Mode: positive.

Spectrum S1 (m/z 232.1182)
**TOP (> 60 %)** 72.081 [C4H10N+]
**HIGH (25–60 %)** 73.085
**MID (5–25 %)** 55.055 [C4H7+], 78.101, 94.065 [C6H8N+], 95.049 [C6H7O+], 97.065 [C6H9O+], 99.044 [C5H7O2+], 113.059 [C6H9O2+], 133.105, 151.075 [C9H11O2+ (CH7NO3 lost)], 155.070 [C8H11O3+ (C2H7NO2 lost)], 179.070 [C10H11O3+ (2 H2O + NH3 lost)], 188.118, 197.082 [C10H13O4+ (H2O + NH3 lost)], 214.106
**LOW (≤ 5 %)** 53.017, 62.905, 63.945, 141.959
Ion C10H18NO5+, likely [M+H]+ of C10H17NO5; structure open. Class: Carboxylic acids and derivatives. Retention 0.9 min.

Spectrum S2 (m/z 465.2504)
**TOP (> 60 %)** 385.293 [C20H42NaO5+ (SO3 lost)]
**MID (5–25 %)** 68.091, 107.086 [C8H11+], 110.890, 307.871, 312.667, 315.010, 359.094, 403.752
Likely CCCCCCCCCCCCOCCOCCOCCOCCOS(=O)(=O)O or a close isomer (C20H42O8S, [M+Na]+). Class: Organic sulfuric acids and derivatives. Another ion of the same compound would help confirm this. Retention 5.3 min.

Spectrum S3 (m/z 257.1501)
**TOP (> 60 %)** 99.044 [C5H7O2+], 123.080, 140.107 [C8H14NO+], 197.117 [C11H17O3+ (CH4N2O lost)]
**HIGH (25–60 %)** 95.049 [C6H7O+], 95.086 [C7H11+], 109.065 [C7H9O+], 125.097 [C8H13O+], 137.060 [C8H9O2+], 141.091 [C8H13O2+], 153.091 [C9H13O2+], 179.107 [C11H15O2+ (CH6N2O2 lost)], 239.126
**MID (5–25 %)** 55.055 [C4H7+], 57.034 [C3H5O+], 81.070 [C6H9+], 93.070 [C7H9+], 97.065 [C6H9O+], 97.101 [C7H13+], 105.070 [C8H9+], 107.086 [C8H11+], 111.044 [C6H7O2+], 111.081 [C7H11O+], 125.060 [C7H9O2+], 127.076 [C7H11O2+], 133.065 [C9H9O+], 135.081 [C9H11O+], 139.076 [C8H11O2+], 149.096 [C10H13O+], 151.075 [C9H11O2+], 158.117 [C8H16NO2+ (C4H5NO2 lost)], 165.091 [C10H13O2+ (C2H8N2O2 lost)], 193.123, 203.105, 221.081, 221.120
Tentative composition C12H21N2O4+. Another ion of the same compound would help confirm this. Retention 2.1 min.

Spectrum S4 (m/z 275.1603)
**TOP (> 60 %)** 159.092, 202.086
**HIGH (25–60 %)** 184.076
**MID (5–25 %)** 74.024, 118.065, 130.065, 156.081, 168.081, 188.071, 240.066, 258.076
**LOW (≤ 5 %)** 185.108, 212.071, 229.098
Fragments with one fitting formula: 74.024 C2H4NO2+. Candidate ion formulas, none certain: C12H23N2O5+ (36% of fragment height). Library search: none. Retention 2.4 min.

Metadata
Organism: Homo sapiens
MS platform: Q Exactive
Sample metadata: material: skin swab
Dataset: Pharm vs Control Skin study
Accession: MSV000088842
